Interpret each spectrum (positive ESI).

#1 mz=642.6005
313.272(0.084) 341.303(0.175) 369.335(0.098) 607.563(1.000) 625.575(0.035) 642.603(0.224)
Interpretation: Tentative composition C39H80NO5+. RT = 531 s.
Annotated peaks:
  313.272 C19H37O3+
  341.303 C21H41O3+
  369.335 C23H45O3+
  607.563 C39H75O4+ (H2O + NH3 lost)
  642.603 C39H80NO5+ precursor

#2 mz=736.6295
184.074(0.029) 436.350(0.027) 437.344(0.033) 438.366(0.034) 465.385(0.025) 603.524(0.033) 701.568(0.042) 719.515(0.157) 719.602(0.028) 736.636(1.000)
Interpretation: Mass differences fit NH3 to 719.602. RT = 536 s

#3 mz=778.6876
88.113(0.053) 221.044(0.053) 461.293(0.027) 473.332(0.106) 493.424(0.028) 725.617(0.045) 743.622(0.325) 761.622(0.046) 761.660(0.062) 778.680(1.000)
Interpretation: Mass differences fit NH3 to 761.660. Fragments with one fitting formula: 88.113 C5H14N+. RT = 537 s

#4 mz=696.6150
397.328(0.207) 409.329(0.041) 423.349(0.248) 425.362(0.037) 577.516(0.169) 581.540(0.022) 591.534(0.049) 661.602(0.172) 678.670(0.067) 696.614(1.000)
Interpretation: Tentative composition C42H82NO6+. A better scan would help confirm this. Estimated probability 0.74. RT = 541 s.
Annotated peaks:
  397.328 C24H45O4+
  409.329 C25H45O4+
  423.349 C26H47O4+
  425.362 C26H49O4+
  577.516 C37H69O4+
  591.534 C38H71O4+
  661.602 C42H79NO4+•
  696.614 C42H82NO6+ precursor

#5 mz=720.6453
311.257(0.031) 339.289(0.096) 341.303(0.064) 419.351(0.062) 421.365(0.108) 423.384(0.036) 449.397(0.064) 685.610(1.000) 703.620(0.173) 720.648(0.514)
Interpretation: Tentative composition C45H86NO5+. RT = 541 s.
Annotated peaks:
  339.289 C21H39O3+
  341.303 C21H41O3+
  419.351 C27H47O3+
  421.365 C27H49O3+
  449.397 C29H53O3+
  685.610 C45H81O4+ (H2O + NH3 lost)
  703.620 C45H83O5+ (NH3 lost)
  720.648 C45H86NO5+ precursor

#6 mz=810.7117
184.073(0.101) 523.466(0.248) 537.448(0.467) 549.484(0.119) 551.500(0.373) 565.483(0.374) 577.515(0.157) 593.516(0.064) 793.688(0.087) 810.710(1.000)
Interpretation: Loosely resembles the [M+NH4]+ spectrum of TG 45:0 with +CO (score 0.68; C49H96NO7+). Mass differences fit NH3 to 793.688. RT = 544 s

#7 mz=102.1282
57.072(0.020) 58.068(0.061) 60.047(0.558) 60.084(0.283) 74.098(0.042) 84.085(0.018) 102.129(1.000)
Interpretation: Tentative composition C6H16N+. RT = 546 s

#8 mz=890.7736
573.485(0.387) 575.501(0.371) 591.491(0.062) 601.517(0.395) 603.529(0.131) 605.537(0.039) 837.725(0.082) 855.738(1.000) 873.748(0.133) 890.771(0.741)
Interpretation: Mass differences fit NH3 to 873.748, H2O + NH3 to 855.738. RT = 548 s

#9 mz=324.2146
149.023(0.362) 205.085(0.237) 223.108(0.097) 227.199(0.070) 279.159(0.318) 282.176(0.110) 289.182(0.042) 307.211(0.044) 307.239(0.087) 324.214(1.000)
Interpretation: Ranked ion formulas (unconfirmed): C18H30NO4+ 0.17. Mass differences fit C2H7N to 279.159. RT = 548 s

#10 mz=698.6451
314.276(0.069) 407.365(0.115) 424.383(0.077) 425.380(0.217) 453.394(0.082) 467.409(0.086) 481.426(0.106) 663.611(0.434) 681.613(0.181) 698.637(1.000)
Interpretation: Mass differences fit H2O + NH3 to 663.611. RT = 551 s

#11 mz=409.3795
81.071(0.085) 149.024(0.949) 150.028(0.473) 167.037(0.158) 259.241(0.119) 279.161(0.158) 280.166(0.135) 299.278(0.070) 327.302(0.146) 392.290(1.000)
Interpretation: Unknown. RT = 558 s

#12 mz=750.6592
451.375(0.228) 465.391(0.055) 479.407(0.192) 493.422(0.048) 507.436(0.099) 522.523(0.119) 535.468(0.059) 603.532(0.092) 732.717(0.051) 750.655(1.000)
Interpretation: Ion formula C46H88NO6+; adduct and structure open. Estimated probability 0.99. RT = 564 s.
Annotated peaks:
  465.391 C29H53O4+
  479.407 C30H55O4+
  493.422 C31H57O4+
  522.523 C34H68NO2+
  603.532 C39H71O4+
  750.655 C46H88NO6+ precursor

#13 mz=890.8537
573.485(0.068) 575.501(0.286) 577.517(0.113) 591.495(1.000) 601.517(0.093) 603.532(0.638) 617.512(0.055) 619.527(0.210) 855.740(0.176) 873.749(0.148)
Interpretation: Tentative composition C57H112NO5+. Some main peaks are unassigned, so the spectrum may be mixed. RT = 567 s

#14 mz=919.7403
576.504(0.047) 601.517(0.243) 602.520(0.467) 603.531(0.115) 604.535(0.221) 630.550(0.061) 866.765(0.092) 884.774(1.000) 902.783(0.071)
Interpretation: Tentative composition C57H100NaO7+. Another ion of the same compound would help confirm this. RT = 568 s

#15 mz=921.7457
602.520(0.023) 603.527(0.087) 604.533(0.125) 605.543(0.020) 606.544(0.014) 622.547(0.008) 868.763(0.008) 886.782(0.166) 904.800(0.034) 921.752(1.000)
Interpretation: Ion formula C57H102NaO7+; adduct and structure open. Another ion of the same compound would help confirm this. RT = 568 s

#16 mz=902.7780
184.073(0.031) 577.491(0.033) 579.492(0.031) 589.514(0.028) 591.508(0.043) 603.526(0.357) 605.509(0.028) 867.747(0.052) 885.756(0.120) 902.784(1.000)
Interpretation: Tentative composition C56H104NO7+. RT = 570 s

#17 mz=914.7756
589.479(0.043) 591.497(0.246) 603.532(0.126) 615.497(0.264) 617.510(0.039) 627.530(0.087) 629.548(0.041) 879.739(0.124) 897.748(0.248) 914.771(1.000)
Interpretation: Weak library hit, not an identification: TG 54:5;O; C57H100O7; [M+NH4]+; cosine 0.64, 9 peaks. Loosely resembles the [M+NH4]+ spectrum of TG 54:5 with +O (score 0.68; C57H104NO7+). Mass differences fit NH3 to 897.748, H2O + NH3 to 879.739. RT = 570 s

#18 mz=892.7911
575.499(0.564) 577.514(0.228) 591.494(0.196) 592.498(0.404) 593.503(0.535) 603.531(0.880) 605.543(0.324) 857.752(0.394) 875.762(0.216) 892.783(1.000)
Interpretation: Mass differences fit H2O + NH3 to 857.752. RT = 573 s

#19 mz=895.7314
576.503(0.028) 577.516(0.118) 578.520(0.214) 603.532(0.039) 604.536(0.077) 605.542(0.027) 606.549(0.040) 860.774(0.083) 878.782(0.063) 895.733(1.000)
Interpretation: Tentative composition C55H100NaO7+. RT = 575 s

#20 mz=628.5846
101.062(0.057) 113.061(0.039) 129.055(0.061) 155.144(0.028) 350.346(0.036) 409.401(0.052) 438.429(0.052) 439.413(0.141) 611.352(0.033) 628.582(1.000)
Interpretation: Fragments with one fitting formula: 155.144 C10H19O+, 113.061 C6H9O2+. RT = 577 s

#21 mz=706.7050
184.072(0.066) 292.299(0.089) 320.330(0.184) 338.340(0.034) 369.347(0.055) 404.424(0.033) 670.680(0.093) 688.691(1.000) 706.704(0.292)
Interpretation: Tentative composition C46H92NO3+. A better scan would help confirm this. RT = 577 s

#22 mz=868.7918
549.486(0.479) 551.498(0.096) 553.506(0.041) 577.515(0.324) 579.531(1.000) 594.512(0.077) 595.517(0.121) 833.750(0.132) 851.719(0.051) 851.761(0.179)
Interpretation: Tentative composition C53H106NO7+. RT = 581 s.
Annotated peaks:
  579.531 C37H71O4+

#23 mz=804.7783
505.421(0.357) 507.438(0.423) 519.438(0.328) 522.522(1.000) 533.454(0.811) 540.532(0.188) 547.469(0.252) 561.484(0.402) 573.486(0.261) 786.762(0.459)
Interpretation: Tentative composition C52H102NO4+. RT = 582 s

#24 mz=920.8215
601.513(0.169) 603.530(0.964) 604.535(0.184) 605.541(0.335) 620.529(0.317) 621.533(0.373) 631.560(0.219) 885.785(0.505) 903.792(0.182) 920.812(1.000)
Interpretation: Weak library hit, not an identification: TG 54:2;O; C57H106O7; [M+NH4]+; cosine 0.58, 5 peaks. Mass differences fit H2O + NH3 to 885.785. RT = 583 s

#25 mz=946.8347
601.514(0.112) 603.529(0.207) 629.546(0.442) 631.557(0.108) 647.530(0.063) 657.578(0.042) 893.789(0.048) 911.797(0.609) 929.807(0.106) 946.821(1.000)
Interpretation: Tentative composition C59H112NO7+. RT = 583 s

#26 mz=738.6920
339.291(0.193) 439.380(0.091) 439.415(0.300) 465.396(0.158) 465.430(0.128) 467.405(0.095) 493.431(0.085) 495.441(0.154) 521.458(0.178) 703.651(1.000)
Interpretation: Ranked ion formulas (unconfirmed): C46H92NO5+ 0.39. RT = 584 s

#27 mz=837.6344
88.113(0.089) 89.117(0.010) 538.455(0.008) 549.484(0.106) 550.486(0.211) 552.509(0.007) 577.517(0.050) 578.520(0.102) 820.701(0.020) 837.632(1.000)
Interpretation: Tentative composition C51H90KO6+. RT = 585 s.
Annotated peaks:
  549.484 C35H65O4+
  550.486 C37H67K+•
  577.517 C37H69O4+
  578.520 C39H71K+•
  837.632 C51H90KO6+ precursor

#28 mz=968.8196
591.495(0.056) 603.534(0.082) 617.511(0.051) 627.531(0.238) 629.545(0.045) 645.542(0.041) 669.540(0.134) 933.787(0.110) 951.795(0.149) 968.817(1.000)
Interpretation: Tentative composition C59H111NNaO7+. Another ion of the same compound would help confirm this. Estimated probability 0.72. RT = 586 s.
Annotated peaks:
  629.545 C39H74NaO4+
  669.540 C41H74NaO5+
  951.795 C59H108NaO7+ (NH3 lost)
  968.817 C59H111NNaO7+ precursor

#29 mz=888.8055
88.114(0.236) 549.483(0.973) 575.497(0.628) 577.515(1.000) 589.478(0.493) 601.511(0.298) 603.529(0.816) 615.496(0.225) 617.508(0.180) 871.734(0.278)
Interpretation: Tentative composition C56H106NO6+. A better scan would help confirm this. RT = 588 s

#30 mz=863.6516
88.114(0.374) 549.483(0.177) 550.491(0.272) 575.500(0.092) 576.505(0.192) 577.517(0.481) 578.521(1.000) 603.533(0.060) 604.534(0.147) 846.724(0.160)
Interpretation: Tentative composition C53H92KO6+. RT = 590 s.
Annotated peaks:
  549.483 C37H66K+
  575.500 C37H67O4+
  576.505 C39H69K+•
  577.517 C37H69O4+
  578.521 C39H71K+•
  603.533 C39H71O4+
  604.534 C41H73K+•

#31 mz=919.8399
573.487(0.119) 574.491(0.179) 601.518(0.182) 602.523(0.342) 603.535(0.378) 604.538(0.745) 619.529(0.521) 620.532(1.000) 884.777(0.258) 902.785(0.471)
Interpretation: Tentative composition C57H111N2O6+. Another ion of the same compound would help confirm this. Estimated probability 0.81. RT = 591 s.
Annotated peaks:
  601.518 C34H69N2O6+
  603.535 C39H71O4+
  619.529 C39H71O5+

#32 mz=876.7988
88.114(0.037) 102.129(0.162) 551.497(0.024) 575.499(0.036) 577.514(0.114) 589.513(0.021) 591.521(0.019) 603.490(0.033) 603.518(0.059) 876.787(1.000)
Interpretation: Tentative composition C55H106NO6+. A better scan would help confirm this. RT = 593 s

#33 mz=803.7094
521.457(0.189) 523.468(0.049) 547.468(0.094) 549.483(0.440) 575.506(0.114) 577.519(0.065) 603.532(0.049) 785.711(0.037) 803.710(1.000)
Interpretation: Ion formula C51H95O6+; adduct and structure open. Another ion of the same compound would help confirm this. RT = 607 s

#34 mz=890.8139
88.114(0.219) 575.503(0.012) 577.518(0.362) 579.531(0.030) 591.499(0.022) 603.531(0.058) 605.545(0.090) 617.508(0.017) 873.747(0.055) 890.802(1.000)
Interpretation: Ion formula C56H108NO6+; adduct and structure open. Likely class: Glycerolipids. A better scan would help confirm this. Estimated probability 0.96. RT = 609 s.
Annotated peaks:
  577.518 C37H69O4+
  579.531 C37H71O4+
  591.499 C37H67O5+
  603.531 C39H71O4+

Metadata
Organism: Homo sapiens
Dose: 200 uM
Genotype: empty vector
Method: positive mode QTOF
Material: cells
Strain: HuH-7_Lok
Medium: delipidated serum DMEM
Time: 24 hours
Treatment: BSA-oleic acid
Dataset: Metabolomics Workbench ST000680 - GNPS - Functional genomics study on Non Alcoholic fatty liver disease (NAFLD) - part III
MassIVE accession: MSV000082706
